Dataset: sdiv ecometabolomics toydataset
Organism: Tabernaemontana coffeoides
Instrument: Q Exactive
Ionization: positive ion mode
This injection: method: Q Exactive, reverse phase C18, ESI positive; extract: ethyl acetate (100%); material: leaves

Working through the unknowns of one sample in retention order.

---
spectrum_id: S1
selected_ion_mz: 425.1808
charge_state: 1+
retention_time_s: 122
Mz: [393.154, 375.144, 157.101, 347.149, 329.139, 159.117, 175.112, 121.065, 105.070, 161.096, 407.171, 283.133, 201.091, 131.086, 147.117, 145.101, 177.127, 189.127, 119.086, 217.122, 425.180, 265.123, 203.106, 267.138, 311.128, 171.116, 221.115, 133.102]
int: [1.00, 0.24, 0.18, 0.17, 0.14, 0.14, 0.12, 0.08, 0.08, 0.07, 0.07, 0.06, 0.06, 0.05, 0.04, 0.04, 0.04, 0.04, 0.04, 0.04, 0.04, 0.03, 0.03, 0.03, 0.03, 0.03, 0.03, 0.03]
assignment: ["C20H25O8+ (loss of CH4O)", "C20H23O7+ (loss of CH6O2)", "C12H13+", "C19H23O6+ (loss of C2H6O3)", "C19H21O5+ (loss of C2H8O4)", "C12H15+", "C12H15O+", "C8H9O+", "C8H9+", "C11H13O+", "C21H27O8+ (loss of H2O)", "C18H19O3+", "C13H13O2+", "C10H11+", "C11H15+", null, null, null, null, null, "precursor", null, null, null, null, null, null, null]
-> Ion formula probably C21H29O9+.
Possible structures for C21H28O9 [M+H]+ (probability): COC1OC(=O)C(O)C12C(C(C)(C)C)CC1OC(=O)C3C4(O)C(CC132)OC(=O)C4C, p=0.26; other, p=0.74

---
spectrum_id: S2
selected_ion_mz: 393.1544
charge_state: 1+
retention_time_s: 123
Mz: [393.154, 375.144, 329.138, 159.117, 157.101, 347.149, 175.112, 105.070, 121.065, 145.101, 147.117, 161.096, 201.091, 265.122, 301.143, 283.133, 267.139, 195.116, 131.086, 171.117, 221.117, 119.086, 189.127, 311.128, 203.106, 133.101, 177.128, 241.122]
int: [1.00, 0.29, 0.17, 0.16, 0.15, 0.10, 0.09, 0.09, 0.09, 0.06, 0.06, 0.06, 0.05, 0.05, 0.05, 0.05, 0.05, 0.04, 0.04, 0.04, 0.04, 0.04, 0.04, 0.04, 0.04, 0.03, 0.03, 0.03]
assignment: ["precursor", "C20H23O7+ (loss of H2O)", "C19H21O5+ (loss of CH2O2 + H2O)", "C12H15+", "C12H13+", "C19H23O6+ (loss of CH2O2)", "C12H15O+", "C8H9+", "C8H9O+", "C11H13+", "C11H15+", "C11H13O+", "C13H13O2+", "C18H17O2+", "C18H21O4+ (loss of C2H4O4)", "C18H19O3+", "C18H19O2+", "C15H15+", "C10H11+", "C13H15+", "C13H17O3+", "C9H11+", "C13H17O+", "C19H19O4+ (loss of CH6O4)", "C13H15O2+", "C10H13+", "C12H17O+", "C16H17O2+"]
-> Ion C20H25O8+, likely [M+H]+ of C20H24O8; structure open.

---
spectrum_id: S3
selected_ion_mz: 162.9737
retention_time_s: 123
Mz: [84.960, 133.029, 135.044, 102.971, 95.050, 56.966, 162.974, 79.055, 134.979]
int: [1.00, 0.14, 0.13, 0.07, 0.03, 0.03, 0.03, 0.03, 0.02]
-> Likely calcium adduct ion: CaC3H7O3S+.
